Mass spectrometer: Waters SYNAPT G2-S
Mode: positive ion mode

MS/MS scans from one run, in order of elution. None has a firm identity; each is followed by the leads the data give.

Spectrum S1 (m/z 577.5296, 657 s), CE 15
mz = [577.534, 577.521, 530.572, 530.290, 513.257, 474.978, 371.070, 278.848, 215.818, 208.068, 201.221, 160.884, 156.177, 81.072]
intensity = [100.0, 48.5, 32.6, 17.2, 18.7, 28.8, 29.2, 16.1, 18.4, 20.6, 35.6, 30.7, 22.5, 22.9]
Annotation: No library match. No formula scored well.

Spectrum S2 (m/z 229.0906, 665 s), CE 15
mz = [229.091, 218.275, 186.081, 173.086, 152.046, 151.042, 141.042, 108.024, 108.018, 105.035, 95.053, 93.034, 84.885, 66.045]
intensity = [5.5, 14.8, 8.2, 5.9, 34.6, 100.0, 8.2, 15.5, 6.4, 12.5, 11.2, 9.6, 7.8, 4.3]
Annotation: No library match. Ranked ion formulas (unconfirmed): C11H17O3S+ (66% of fragment height). Losses from the precursor: C6H6 to 151.042.

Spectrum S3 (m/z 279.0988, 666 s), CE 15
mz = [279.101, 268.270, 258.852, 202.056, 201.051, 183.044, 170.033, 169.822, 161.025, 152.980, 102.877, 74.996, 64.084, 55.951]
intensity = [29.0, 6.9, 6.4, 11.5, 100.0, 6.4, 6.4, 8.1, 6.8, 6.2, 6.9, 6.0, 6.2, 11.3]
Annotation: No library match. Ranked ion formulas (unconfirmed): C13H15N2O5+ (52% of fragment height). Losses from the precursor: C6H6 to 201.051.

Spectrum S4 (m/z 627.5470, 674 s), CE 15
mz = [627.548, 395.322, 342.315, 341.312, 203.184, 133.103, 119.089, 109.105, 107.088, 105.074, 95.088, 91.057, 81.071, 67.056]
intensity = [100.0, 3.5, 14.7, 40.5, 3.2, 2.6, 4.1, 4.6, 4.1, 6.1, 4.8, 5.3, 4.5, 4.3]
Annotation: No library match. No formula scored well.

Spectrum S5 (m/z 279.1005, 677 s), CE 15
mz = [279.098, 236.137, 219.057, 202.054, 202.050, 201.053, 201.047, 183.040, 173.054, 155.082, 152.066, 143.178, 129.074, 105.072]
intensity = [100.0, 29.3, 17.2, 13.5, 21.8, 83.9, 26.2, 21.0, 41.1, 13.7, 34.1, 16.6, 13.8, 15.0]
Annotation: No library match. Ranked ion formulas (unconfirmed): C10H19N2O5S+ (78% of fragment height). Losses from the precursor: C6H6 to 201.053.

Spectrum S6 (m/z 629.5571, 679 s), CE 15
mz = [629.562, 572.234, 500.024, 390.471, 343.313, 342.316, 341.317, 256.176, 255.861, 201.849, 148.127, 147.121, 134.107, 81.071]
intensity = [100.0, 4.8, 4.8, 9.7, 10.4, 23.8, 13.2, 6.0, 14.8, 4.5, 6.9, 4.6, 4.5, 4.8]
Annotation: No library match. No formula scored well.

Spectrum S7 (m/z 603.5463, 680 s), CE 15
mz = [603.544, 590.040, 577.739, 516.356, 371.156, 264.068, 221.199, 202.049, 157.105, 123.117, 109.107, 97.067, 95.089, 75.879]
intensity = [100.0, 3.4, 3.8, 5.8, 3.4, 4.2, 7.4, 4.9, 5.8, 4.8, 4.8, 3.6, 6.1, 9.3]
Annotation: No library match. No formula scored well.

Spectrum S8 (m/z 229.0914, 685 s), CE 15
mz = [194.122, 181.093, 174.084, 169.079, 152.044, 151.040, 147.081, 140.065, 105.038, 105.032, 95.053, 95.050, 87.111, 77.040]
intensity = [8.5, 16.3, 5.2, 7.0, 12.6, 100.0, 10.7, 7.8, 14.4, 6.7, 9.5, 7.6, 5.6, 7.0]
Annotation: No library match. Ranked ion formulas (unconfirmed): C11H17O3S+ (57% of fragment height).

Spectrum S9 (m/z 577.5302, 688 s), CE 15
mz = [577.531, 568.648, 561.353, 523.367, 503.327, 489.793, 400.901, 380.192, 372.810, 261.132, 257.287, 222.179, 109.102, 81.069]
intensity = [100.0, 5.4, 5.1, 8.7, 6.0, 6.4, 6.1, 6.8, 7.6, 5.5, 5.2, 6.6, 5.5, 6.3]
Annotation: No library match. No formula scored well.

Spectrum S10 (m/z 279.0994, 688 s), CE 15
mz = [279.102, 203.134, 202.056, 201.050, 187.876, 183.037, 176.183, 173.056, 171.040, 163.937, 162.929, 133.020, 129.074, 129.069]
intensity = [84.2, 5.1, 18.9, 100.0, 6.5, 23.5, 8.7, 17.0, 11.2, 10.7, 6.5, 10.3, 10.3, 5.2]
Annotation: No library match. Ranked ion formulas (unconfirmed): C10H19N2O5S+ (65% of fragment height). Losses from the precursor: C6H6 to 201.050.

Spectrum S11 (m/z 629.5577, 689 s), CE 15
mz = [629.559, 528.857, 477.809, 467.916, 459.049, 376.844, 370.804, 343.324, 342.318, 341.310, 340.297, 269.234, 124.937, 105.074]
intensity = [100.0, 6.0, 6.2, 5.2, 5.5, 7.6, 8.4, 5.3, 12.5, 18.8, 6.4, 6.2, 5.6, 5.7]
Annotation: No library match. No formula scored well.

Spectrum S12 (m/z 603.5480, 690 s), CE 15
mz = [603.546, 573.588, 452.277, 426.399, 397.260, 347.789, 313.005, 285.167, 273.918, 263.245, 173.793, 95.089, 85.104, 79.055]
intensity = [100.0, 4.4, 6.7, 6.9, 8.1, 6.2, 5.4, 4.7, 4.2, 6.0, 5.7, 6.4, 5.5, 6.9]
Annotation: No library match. No formula scored well.

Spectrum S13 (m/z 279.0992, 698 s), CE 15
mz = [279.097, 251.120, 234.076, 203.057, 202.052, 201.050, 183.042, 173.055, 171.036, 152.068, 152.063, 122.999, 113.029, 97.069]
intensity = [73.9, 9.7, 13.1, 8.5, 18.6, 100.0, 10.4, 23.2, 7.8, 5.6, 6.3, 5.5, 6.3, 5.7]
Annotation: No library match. No formula scored well. Losses from the precursor: CH3NO to 234.076, C6H6 to 201.050.

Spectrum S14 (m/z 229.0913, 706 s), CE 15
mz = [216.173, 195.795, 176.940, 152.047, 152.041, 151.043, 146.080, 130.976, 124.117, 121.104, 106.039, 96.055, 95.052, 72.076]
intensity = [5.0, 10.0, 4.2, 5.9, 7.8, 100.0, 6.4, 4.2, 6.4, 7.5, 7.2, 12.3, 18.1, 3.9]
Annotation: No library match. No formula scored well. Losses from the precursor: C6H6 to 151.043.

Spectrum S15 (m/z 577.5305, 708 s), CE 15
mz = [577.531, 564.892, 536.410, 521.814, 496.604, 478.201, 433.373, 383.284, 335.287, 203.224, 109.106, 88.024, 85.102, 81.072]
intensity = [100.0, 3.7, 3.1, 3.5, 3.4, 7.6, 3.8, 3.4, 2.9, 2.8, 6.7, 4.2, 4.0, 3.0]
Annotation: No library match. No formula scored well.

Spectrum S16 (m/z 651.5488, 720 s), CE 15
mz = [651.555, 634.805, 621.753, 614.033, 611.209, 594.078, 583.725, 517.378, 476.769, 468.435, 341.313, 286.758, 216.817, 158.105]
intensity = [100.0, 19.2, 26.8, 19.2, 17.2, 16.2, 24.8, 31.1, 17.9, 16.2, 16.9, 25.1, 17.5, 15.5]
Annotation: Ion formula probably C42H76KO2+. Another ion of the same compound would help confirm this. Much of the strong signal is not assigned to this ion.

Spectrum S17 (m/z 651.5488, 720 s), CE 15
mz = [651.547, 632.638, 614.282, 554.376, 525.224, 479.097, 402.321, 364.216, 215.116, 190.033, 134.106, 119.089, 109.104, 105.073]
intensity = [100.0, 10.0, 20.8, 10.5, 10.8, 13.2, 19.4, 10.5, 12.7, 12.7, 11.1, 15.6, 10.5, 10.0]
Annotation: Ion formula probably C42H76KO2+. Another ion of the same compound would help confirm this.

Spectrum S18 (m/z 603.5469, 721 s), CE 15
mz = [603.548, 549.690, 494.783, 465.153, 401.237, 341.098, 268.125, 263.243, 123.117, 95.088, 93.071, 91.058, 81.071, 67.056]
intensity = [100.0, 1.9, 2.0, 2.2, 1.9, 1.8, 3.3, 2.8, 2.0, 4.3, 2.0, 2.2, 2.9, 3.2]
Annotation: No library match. No formula scored well.

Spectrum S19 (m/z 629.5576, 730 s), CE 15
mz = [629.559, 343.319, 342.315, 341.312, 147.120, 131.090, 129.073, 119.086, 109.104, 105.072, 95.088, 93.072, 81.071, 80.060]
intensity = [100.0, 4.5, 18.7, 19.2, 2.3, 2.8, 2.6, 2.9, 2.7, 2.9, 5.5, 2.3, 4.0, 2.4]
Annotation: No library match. No formula scored well.

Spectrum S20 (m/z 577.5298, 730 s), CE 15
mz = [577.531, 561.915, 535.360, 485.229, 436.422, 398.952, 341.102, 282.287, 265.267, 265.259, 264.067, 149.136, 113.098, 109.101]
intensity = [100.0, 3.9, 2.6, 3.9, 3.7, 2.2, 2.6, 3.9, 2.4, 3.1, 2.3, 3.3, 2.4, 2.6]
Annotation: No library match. No formula scored well.

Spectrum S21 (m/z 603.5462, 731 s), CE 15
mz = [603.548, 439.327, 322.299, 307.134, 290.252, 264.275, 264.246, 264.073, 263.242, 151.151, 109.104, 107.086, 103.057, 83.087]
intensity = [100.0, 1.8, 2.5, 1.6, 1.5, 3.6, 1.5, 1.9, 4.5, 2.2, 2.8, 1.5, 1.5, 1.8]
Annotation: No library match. No formula scored well.

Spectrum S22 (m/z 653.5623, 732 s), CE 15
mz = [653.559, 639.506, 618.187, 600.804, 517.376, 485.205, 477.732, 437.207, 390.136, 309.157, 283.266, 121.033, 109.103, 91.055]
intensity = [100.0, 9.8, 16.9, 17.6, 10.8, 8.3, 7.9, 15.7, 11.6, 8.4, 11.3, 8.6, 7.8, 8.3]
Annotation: The ion is C42H78KO2+. Another ion of the same compound would help confirm this.

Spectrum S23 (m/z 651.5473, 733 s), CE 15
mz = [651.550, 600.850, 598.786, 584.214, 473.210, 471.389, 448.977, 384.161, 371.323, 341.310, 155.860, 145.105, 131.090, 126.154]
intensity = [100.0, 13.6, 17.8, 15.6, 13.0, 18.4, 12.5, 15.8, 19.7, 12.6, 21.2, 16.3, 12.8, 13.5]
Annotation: The ion is C42H76KO2+. Another ion of the same compound would help confirm this. Much of the strong signal is not assigned to this ion.

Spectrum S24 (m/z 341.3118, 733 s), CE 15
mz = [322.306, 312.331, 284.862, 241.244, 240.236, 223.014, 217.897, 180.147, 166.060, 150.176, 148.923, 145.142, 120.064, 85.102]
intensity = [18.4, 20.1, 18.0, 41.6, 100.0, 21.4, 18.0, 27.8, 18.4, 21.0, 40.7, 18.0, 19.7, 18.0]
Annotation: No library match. No formula scored well.

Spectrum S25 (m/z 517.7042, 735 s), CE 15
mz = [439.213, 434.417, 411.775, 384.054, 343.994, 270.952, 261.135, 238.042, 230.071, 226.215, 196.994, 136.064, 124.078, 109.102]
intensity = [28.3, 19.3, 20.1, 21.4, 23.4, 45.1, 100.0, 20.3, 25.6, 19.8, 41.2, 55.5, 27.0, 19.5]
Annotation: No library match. No formula scored well.

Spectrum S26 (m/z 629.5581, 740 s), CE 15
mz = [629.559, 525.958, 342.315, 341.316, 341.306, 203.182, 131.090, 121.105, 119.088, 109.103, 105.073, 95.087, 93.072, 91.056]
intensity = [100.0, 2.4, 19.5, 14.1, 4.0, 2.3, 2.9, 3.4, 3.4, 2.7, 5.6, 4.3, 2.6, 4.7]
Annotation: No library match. No formula scored well.

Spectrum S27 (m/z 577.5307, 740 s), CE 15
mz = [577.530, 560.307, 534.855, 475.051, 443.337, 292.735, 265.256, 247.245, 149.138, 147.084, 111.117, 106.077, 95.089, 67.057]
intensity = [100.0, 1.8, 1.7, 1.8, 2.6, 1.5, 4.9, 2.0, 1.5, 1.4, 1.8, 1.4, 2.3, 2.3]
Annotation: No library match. No formula scored well.

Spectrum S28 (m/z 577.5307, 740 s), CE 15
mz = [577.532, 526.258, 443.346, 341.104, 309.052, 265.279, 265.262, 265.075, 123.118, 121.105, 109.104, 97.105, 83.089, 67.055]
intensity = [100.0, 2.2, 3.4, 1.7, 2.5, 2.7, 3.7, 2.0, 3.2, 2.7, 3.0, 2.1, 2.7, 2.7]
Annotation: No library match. No formula scored well.

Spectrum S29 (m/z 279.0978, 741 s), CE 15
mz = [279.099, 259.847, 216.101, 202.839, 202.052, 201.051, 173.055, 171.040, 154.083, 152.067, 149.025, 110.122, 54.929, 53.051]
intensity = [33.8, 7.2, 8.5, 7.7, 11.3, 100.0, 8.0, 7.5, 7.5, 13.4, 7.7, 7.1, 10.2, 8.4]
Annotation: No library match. No formula scored well. Losses from the precursor: C6H6 to 201.051.
